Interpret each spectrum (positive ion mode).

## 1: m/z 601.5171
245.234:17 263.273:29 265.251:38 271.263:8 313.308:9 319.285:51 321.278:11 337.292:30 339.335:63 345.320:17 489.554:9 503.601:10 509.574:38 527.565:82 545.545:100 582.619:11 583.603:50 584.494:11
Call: Best ion formula, uncertain: C39H69O4+. RT = 1362 s

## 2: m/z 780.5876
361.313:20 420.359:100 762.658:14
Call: Best ion formula, uncertain: C45H83NO7P+. A better scan would help confirm this. Estimated probability 0.83. RT = 1387 s.
Annotated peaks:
420.359 = C23H51NO3P+

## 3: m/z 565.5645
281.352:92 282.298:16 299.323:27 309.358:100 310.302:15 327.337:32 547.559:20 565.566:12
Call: Composition C36H73N2O2+; not identified further. A better scan would help confirm this. Much of the strong signal is not assigned to this ion. RT = 1373 s

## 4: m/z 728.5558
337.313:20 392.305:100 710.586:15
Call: Best ion formula, uncertain: C41H79NO7P+. A better scan would help confirm this. Estimated probability 0.80. RT = 1336 s

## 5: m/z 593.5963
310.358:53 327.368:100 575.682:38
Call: Composition C38H77N2O2+; not identified further. A better scan would help confirm this. Much of the strong signal is not assigned to this ion. RT = 1440 s

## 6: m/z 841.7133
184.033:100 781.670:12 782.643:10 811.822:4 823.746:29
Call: Composition C49H98N2O6P+; not identified further. A better scan would help confirm this. Much of the strong signal is not assigned to this ion. RT = 1451 s

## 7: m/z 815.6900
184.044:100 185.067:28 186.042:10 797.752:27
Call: A weak lead: SM 42:2;O2, C47H93N2O6P, [M+H]+. The selected precursor is its M+2 isotope peak. Estimated probability 0.62. RT = 1391 s

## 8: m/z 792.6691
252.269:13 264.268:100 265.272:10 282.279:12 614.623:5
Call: Likely the lipid HexCer 42:2;O2 (C48H91NO8, [M+H-H2O]+). Estimated probability 0.82. RT = 1409 s.
Annotated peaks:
252.269 = C17H34N+
264.268 = C18H34N+
282.279 = C18H36NO+
614.623 = C42H80NO+

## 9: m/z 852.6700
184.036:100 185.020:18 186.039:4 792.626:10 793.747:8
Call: A weak lead: PC O-42:5, C50H92NO7P, [M+H]+. The selected precursor is its M+2 isotope peak. Estimated probability 0.54. RT = 1378 s

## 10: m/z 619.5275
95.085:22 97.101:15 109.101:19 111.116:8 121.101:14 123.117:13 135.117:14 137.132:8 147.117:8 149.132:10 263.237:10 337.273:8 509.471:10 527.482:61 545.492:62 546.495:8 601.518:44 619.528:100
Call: C39H71O5+; most likely C39H70O5 as [M+H]+. No structure assigned. Estimated probability 0.85. RT = 1351 s.
Annotated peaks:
95.085 = C7H11+
97.101 = C7H13+
109.101 = C8H13+
111.116 = C8H15+
121.101 = C9H13+
123.117 = C9H15+
135.117 = C10H15+
137.132 = C10H17+
147.117 = C11H15+
149.132 = C11H17+
263.237 = C18H31O+
337.273 = C21H37O3+
509.471 = C36H61O+
527.482 = C36H63O2+ (loss of C3H8O3)
545.492 = C36H65O3+ (loss of C3H6O2)
601.518 = C39H69O4+ (loss of H2O)
619.528 = C39H71O5+ precursor

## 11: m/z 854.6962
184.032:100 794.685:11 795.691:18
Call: Best ion formula, uncertain: C50H97NO7P+. RT = 1448 s

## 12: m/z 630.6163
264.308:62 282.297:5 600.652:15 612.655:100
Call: Composition C42H80NO2+; not identified further. A better scan would help confirm this. Much of the strong signal is not assigned to this ion. RT = 1468 s

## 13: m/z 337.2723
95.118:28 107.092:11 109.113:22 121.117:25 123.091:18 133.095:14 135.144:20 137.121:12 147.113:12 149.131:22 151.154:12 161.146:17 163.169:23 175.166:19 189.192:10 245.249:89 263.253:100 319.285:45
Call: Best ion formula, uncertain: C21H37O3+. RT = 1349 s

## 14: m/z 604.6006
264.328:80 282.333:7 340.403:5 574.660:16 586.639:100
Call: Composition C40H78NO2+; not identified further. A better scan would help confirm this. Much of the strong signal is not assigned to this ion. RT = 1470 s

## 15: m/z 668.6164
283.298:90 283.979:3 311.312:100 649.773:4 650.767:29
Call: Best ion formula, uncertain: C41H82NO5+. A better scan would help confirm this. RT = 1434 s

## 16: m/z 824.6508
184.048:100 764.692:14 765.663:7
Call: Best ion formula, uncertain: C48H91NO7P+. A better scan would help confirm this. Much of the strong signal is not assigned to this ion. RT = 1379 s

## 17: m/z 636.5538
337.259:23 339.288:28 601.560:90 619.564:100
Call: Best ion formula, uncertain: C39H74NO5+. A better scan would help confirm this. Much of the strong signal is not assigned to this ion. RT = 1358 s

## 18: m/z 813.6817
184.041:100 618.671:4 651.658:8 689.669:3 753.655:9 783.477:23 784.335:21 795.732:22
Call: Best ion formula, uncertain: C47H94N2O6P+. A better scan would help confirm this. RT = 1431 s

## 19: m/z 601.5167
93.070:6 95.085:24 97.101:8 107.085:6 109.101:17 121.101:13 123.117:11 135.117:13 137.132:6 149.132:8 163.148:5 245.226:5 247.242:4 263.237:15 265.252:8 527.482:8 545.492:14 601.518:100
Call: Best ion formula, uncertain: C39H69O4+. Estimated probability 0.85. RT = 1350 s.
Annotated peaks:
93.070 = C7H9+
95.085 = C7H11+
97.101 = C7H13+
107.085 = C8H11+
109.101 = C8H13+
121.101 = C9H13+
123.117 = C9H15+
135.117 = C10H15+
137.132 = C10H17+
149.132 = C11H17+
163.148 = C12H19+
245.226 = C18H29+
247.242 = C18H31+
263.237 = C18H31O+
265.252 = C18H33O+
527.482 = C36H63O2+ (loss of C3H6O2)
545.492 = C36H65O3+ (loss of C3H4O)
601.518 = C39H69O4+ precursor

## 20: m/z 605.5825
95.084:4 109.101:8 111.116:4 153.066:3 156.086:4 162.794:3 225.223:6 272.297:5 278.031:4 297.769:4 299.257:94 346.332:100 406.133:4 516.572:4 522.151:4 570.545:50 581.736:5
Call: Reads as inorganic or metal-containing ion. A better scan would help confirm this. Estimated probability 0.78. RT = 1362 s

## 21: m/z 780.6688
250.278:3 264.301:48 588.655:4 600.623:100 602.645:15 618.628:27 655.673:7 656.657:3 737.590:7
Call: Composition C47H90NO7+; not identified further. A better scan would help confirm this. RT = 1443 s

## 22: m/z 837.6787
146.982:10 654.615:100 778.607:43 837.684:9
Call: Likely the lipid SM 42:1;O2 (C47H95N2O6P, [M+Na]+). Estimated probability 0.83. RT = 1465 s.
Annotated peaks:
146.982 = C2H5NaO4P+
778.607 = C44H86NNaO6P+ (loss of C3H9N)
837.684 = C47H95N2NaO6P+ precursor

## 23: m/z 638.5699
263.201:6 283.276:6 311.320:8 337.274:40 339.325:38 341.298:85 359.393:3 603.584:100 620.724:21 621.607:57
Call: Best ion formula, uncertain: C39H76NO5+. Much of the strong signal is not assigned to this ion. RT = 1413 s

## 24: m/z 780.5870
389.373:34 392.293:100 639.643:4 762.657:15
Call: Composition C45H83NO7P+; not identified further. Likely class: Glycerophospholipids. A better scan would help confirm this. Estimated probability 0.98. RT = 1368 s

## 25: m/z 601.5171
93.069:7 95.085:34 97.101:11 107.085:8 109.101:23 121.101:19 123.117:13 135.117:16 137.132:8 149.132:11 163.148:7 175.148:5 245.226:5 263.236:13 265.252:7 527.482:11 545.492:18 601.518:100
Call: Best ion formula, uncertain: C39H69O4+. Estimated probability 0.85. RT = 1361 s.
Annotated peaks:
93.069 = C7H9+
95.085 = C7H11+
97.101 = C7H13+
107.085 = C8H11+
109.101 = C8H13+
121.101 = C9H13+
123.117 = C9H15+
135.117 = C10H15+
137.132 = C10H17+
149.132 = C11H17+
163.148 = C12H19+
175.148 = C13H19+
245.226 = C18H29+
263.236 = C18H31O+
265.252 = C18H33O+
527.482 = C36H63O2+ (loss of C3H6O2)
545.492 = C36H65O3+ (loss of C3H4O)
601.518 = C39H69O4+ precursor

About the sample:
Sample origin: Homo sapiens
Instrument: LTQ Velos ETD
Material: blood plasma
Method: LC-MS/MS lipidomics, positive mode
Study: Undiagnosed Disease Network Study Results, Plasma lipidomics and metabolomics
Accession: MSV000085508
